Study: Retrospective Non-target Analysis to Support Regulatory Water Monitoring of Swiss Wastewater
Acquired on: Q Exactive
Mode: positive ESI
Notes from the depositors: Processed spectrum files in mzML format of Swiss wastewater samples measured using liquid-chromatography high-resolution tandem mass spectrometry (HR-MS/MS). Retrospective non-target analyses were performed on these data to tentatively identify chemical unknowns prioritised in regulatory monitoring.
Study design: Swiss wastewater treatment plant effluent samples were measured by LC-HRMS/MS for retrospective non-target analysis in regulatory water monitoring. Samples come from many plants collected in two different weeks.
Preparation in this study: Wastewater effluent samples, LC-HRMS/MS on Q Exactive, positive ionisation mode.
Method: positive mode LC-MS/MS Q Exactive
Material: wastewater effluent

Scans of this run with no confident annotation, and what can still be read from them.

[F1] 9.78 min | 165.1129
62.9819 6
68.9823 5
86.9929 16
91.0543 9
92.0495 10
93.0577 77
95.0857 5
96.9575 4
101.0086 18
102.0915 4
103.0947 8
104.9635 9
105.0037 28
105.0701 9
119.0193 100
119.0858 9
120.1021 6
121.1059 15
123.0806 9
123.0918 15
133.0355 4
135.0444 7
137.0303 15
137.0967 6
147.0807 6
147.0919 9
Best ion formula, uncertain: C7H17O4+. The call may need more than this one scan. Much of the strong signal is not assigned to this ion.

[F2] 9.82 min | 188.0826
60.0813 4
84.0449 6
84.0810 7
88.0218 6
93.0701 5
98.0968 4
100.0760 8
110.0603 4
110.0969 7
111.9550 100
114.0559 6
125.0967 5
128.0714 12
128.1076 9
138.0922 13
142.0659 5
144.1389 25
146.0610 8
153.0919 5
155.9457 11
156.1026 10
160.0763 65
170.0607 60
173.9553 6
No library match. Formula: undetermined. Fragments with one fitting formula: 138.0922 C8H12NO+, 128.1076 C7H14NO+, 125.0967 C8H13O+, 110.0969 C7H12N+, 100.0760 C5H10NO+, 93.0701 C7H9+, 84.0810 C5H10N+, 84.0449 C4H6NO+.

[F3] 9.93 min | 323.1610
83.0605 88 C4H7N2+
86.0969 93 C5H12N+
91.0547 100 C7H7+
96.0687 85
97.0719 73
170.1301 47
Best ion formula, uncertain: C16H23N2O5+. The call may need more than this one scan. (p = 0.81)
